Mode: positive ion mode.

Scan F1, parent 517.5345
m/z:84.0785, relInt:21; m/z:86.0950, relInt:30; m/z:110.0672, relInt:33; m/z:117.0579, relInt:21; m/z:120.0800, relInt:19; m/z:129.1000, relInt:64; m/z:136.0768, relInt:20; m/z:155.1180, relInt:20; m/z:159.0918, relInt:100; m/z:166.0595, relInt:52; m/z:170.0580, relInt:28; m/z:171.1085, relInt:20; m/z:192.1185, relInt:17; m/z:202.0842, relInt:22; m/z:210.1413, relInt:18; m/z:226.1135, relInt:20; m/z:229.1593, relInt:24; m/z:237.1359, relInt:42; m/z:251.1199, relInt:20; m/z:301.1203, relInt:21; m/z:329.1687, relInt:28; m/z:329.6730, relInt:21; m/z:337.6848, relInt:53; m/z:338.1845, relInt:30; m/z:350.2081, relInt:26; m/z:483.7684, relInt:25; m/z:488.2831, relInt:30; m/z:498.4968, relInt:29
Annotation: By mass alone: 120.0800 C8H10N+, 86.0950 C5H12N+. Commonly read as 120.0800 (phenylalanine immonium), 86.0950 (leucine or isoleucine immonium), though other structures fit. No formula scored well. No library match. Retention time: 4.8 min.

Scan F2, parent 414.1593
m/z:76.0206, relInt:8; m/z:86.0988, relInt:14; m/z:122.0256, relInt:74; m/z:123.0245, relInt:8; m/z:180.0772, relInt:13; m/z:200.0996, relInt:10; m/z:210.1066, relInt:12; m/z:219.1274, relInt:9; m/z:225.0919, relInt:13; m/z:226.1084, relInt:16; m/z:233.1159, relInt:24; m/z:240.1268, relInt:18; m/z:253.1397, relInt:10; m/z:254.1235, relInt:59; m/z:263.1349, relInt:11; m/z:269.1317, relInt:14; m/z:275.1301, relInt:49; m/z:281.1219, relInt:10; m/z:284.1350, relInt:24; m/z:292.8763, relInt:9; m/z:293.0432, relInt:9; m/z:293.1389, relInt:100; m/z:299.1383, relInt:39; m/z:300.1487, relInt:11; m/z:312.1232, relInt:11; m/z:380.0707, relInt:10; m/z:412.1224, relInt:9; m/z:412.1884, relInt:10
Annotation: No formula scored well. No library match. Retention time: 5.2 min.

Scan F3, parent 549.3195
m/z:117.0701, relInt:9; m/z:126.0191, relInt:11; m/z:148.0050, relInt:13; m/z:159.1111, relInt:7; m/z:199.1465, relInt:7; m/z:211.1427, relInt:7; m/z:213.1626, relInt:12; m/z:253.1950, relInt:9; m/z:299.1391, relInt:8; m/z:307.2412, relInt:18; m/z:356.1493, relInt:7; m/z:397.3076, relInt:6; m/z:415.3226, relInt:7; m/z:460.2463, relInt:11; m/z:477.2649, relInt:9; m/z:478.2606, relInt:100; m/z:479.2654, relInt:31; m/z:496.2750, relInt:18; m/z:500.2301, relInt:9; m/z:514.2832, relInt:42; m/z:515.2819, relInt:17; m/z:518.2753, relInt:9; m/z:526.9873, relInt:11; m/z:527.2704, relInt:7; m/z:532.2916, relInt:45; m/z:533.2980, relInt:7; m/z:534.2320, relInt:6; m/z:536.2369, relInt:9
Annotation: Neutral losses: NH3 to 532.2916. Ion formula probably C26H49N2O8S+. Retention time: 5.5 min.
Chance of each structure for C26H45NO8S [M+NH4]+: 23% CC(CC(O)C(=O)NCCS(=O)(=O)O)C1CCC2C3C(O)CC4CC(O)CCC4(C)C3CC(O)C12C; 77% other

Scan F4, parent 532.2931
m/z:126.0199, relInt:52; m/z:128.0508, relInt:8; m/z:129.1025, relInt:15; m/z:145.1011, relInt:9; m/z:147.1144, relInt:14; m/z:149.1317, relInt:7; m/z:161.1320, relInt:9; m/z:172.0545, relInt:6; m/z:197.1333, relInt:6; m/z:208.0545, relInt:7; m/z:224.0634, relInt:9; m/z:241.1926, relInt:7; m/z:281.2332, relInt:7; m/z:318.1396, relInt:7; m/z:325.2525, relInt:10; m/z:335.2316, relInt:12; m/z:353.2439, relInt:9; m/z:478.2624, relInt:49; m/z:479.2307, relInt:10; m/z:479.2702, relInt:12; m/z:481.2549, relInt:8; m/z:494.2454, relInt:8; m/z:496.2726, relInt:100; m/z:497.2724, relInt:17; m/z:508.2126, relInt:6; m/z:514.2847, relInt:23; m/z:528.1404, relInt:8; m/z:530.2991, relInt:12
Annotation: The ion is C26H46NO8S+. This scan alone may not settle the call. Retention time: 5.0 min.

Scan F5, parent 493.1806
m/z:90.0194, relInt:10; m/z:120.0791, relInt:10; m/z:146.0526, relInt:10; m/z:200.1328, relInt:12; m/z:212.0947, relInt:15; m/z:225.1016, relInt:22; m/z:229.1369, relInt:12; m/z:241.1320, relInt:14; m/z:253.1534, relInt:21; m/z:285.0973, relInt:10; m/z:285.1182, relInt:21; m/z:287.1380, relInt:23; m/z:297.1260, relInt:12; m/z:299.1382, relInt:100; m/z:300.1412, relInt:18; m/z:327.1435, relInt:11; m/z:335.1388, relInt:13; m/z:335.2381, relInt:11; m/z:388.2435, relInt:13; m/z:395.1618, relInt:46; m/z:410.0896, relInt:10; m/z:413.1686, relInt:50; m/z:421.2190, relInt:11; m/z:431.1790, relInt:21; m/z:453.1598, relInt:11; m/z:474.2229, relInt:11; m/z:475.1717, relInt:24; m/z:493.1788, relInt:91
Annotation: Tentative formulas, best first: C24H33N2O5S2+ (score 0.18, explains 89%). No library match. Retention time: 5.3 min.

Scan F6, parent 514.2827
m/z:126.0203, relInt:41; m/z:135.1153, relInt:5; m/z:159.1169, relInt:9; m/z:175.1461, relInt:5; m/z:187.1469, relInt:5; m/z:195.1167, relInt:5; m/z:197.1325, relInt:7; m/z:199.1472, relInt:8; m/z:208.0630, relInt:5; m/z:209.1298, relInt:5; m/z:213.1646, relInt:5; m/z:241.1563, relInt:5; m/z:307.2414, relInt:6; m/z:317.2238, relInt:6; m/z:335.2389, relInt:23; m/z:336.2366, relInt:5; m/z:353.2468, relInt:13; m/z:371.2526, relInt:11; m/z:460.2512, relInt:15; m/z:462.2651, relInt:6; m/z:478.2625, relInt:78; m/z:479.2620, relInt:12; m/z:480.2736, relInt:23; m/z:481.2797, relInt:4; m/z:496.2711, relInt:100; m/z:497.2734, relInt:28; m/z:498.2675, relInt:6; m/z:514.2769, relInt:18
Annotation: Neutral losses: H2O to 496.2711, 3 H2O to 460.2512. Ion C26H44NO7S+, likely [M+H]+ of C26H43NO7S; structure open. Class: Steroids and steroid derivatives. Retention time: 5.5 min.
Chance of each structure for C26H43NO7S [M+H]+: 11% CC(CCC(=O)NCCS(=O)(=O)O)C1CCC2C3C(=O)C(O)C4CC(O)CCC4(C)C3CCC12C (in silico); 9% 7-oxo-taurodeoxycholate, CC(CCC(=O)NCCS(=O)(=O)O)C1CCC2C3C(=O)CC4CC(O)CCC4(C)C3CC(O)C12C; 80% other

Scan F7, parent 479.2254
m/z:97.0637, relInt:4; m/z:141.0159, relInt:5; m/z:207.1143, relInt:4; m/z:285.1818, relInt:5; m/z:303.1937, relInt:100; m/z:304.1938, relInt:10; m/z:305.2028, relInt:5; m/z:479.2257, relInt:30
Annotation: Neutral losses: C6H8O6 to 303.1937. Ion C23H36NaO9+, likely [M+Na]+ of C23H36O9; structure open. This scan alone may not settle the call. Retention time: 5.1 min.

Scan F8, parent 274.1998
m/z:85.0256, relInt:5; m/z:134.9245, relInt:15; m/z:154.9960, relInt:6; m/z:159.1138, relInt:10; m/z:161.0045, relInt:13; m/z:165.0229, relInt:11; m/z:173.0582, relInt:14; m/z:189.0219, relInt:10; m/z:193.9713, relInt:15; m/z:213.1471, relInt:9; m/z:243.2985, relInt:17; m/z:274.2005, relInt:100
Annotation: Ion formula probably C14H28NO4+. This scan alone may not settle the call. Retention time: 4.9 min.

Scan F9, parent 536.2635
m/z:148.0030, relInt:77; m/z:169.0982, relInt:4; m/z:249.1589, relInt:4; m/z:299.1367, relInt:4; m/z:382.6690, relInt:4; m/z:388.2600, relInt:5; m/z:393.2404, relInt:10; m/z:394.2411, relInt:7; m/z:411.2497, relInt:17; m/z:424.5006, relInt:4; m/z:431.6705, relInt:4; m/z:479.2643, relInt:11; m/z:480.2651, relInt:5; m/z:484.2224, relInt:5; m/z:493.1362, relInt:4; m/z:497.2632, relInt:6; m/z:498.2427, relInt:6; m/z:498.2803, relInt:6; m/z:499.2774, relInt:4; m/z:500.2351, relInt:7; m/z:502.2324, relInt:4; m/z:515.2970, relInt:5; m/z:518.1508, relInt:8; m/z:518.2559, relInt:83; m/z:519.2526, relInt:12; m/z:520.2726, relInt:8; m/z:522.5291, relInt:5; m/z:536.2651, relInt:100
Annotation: Ion C26H43NNaO7S+, likely [M+Na]+ of C26H43NO7S; structure open. Class: Steroids and steroid derivatives. Retention time: 5.6 min.

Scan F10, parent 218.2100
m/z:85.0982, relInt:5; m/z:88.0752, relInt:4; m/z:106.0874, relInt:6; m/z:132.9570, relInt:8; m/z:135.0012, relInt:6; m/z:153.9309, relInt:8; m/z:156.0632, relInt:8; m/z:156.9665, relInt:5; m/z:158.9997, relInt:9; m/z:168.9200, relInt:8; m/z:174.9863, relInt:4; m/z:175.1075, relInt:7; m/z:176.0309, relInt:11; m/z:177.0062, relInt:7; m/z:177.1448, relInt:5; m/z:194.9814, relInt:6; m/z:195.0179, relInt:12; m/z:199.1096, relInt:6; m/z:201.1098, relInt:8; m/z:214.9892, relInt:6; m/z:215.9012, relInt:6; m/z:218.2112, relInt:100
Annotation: Ion formula probably C12H28NO2+. This scan alone may not settle the call. Retention time: 4.9 min.

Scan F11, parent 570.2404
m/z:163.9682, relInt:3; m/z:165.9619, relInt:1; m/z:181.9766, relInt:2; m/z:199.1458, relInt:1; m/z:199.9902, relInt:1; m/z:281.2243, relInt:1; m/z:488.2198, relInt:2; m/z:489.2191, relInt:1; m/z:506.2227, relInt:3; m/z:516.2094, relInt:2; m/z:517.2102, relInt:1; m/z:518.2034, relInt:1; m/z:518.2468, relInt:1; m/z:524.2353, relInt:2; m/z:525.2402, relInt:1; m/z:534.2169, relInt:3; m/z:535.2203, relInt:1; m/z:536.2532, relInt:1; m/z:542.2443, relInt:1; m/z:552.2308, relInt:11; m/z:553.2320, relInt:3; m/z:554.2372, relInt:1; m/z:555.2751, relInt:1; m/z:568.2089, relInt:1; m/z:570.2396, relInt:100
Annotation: Neutral losses: 2 H2O to 534.2169, CH2O2 to 524.2353, CH2O2 + H2O to 506.2227. Tentative formulas, best first: C27H35F3N3O7+ (score 0.11, explains 76%). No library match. Retention time: 5.5 min.

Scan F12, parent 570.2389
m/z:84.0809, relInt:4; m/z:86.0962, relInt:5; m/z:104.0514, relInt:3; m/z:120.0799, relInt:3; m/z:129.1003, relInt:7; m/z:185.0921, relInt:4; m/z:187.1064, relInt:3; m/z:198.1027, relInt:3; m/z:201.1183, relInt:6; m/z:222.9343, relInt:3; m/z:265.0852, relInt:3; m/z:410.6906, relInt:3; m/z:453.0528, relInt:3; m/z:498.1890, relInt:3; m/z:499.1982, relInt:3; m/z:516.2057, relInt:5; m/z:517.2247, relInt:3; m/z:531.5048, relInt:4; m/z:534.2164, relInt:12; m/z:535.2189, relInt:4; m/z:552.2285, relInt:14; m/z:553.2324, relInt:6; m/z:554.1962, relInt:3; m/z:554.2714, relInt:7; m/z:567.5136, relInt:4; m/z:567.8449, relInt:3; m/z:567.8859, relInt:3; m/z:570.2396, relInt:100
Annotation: Neutral losses: H2O to 552.2285, 2 H2O to 534.2164, 3 H2O to 516.2057. By mass alone: 120.0799 C8H10N+, 86.0962 C5H12N+, 84.0809 C5H10N+. Commonly read as 120.0799 (phenylalanine immonium), 86.0962 (leucine or isoleucine immonium), 84.0809 (lysine or pipecolate immonium), though other structures fit. No formula scored well. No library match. Retention time: 4.9 min.

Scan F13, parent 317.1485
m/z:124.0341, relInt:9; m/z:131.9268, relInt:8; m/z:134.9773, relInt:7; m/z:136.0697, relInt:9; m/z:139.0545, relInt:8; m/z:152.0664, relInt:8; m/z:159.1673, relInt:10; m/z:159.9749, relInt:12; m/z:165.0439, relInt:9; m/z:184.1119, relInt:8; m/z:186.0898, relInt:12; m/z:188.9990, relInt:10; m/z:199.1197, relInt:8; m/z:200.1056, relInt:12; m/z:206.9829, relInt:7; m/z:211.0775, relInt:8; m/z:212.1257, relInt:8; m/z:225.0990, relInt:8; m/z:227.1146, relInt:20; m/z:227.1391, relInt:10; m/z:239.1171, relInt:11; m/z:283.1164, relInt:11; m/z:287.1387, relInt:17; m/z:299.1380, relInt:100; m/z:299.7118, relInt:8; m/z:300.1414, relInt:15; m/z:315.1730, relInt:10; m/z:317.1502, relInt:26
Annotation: Neutral losses: H2O to 299.1380. Ion C17H21N2O4+, likely [M+H]+ of C17H20N2O4; structure open. Retention time: 5.1 min.

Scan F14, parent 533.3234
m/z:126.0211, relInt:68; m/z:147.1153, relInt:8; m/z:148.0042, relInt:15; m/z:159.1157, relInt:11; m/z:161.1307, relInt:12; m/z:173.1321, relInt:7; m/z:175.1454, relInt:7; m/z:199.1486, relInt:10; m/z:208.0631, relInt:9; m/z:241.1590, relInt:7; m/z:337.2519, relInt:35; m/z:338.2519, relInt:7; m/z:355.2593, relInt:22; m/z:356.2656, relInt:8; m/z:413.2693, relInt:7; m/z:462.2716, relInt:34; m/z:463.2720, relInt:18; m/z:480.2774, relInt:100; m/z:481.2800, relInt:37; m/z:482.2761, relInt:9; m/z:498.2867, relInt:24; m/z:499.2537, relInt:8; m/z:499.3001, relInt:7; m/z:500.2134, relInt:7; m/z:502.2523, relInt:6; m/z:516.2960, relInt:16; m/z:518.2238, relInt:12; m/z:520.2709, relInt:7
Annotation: Neutral losses: NH3 to 516.2960, H2O + NH3 to 498.2867. Tentatively taurohyocholic acid, CC(CCC(=O)NCCS(=O)(=O)O)C1CCC2C3C(O)C(O)C4CC(O)CCC4(C)C3CCC12C or a related isomer (C26H45NO7S, [M+NH4]+). Retention time: 5.4 min.

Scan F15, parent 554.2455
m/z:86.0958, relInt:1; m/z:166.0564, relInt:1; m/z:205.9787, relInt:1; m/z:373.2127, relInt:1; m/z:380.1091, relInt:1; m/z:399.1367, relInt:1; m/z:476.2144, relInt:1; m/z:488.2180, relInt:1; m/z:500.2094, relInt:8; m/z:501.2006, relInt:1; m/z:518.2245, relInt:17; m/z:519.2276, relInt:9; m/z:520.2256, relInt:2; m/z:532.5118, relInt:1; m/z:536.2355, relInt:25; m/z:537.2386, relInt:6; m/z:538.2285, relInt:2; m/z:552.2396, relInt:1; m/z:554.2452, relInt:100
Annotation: Neutral losses: 2 H2O to 518.2245. By mass alone: 86.0958 C5H12N+. Tentative formulas, best first: C30H34F2N3O5+ (score 0.17, explains 86%); C27H35F3N3O6+ (score 0.11, explains 87%); C30H37FN3O4S+ (score 0.10, explains 87%). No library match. Retention time: 5.3 min.

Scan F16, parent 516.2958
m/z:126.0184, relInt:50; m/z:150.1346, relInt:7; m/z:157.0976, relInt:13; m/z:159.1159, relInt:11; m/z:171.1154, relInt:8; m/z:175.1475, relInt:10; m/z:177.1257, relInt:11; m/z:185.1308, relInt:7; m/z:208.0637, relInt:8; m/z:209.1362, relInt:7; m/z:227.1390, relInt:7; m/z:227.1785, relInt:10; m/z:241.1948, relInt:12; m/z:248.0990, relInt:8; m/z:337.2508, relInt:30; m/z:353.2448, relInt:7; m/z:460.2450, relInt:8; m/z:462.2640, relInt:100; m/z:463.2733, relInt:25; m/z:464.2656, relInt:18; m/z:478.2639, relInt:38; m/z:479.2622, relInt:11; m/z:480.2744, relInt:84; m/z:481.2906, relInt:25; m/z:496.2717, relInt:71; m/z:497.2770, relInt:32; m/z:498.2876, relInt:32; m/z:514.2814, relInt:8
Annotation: Neutral losses: 2 H2O to 480.2744, 3 H2O to 462.2640. Likely taurohyocholic acid, CC(CCC(=O)NCCS(=O)(=O)O)C1CCC2C3C(O)C(O)C4CC(O)CCC4(C)C3CCC12C or a close isomer (C26H45NO7S, [M+H]+). Retention time: 5.6 min.
Chance of each structure for C26H45NO7S [M+H]+: 14% taurohyocholic acid, CC(CCC(=O)NCCS(=O)(=O)O)C1CCC2C3C(O)C(O)C4CC(O)CCC4(C)C3CCC12C; 5% CC(CCC(=O)NCCS(=O)(=O)O)C1CCC2C3CC(O)C4CC(O)CCC4(C)C3CC(O)C12C; 3% CC(CCC(=O)NCCS(=O)(=O)O)C1CCC2C3(O)CCC4CC(O)CCC4(C)C3CC(O)C12C; 78% other

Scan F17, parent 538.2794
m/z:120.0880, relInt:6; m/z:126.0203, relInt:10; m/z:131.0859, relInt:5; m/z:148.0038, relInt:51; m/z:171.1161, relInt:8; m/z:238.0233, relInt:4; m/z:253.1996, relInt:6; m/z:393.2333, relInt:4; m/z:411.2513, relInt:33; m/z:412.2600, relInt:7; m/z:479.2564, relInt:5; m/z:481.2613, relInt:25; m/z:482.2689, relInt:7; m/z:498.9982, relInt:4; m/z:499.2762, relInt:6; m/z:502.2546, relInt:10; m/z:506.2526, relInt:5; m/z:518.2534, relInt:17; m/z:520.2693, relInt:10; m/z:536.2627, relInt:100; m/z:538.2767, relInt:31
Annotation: The ion is C26H45NNaO7S+. Retention time: 5.5 min.

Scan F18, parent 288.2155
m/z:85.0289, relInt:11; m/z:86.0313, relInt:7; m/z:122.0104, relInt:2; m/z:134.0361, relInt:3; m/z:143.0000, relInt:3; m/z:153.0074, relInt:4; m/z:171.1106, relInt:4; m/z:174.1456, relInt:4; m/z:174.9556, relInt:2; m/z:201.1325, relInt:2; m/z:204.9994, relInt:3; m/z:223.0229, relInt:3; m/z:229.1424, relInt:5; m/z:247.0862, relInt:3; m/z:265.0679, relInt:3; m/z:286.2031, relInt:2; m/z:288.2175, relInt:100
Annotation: Neutral losses: C3H9N to 229.1424. By mass alone: 85.0289 C4H5O2+. No formula scored well. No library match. Retention time: 5.4 min.

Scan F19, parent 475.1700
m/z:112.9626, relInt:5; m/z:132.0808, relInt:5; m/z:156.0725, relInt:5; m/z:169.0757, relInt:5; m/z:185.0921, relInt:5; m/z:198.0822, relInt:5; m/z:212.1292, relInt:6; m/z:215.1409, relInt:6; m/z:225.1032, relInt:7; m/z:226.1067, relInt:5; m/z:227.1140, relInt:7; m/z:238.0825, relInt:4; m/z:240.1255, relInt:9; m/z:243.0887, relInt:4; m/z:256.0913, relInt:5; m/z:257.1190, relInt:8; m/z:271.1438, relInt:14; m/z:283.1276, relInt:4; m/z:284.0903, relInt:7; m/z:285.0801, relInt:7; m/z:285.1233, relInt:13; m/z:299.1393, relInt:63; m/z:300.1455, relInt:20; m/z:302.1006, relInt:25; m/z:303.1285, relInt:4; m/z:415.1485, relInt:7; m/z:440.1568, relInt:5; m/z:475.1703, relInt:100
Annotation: Neutral losses: C2H4O2 to 415.1485. By mass alone: 132.0808 C9H10N+. No formula scored well. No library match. Retention time: 4.8 min.

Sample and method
Organism or sample type: Mus musculus
Instrument: Bruker impact HD (Q-TOF)
Preparation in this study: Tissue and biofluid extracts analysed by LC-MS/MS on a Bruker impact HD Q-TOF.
Time: embryonic day 17.5
Title: Maternal and fetal metabolites during MIA (mouse) E17.5
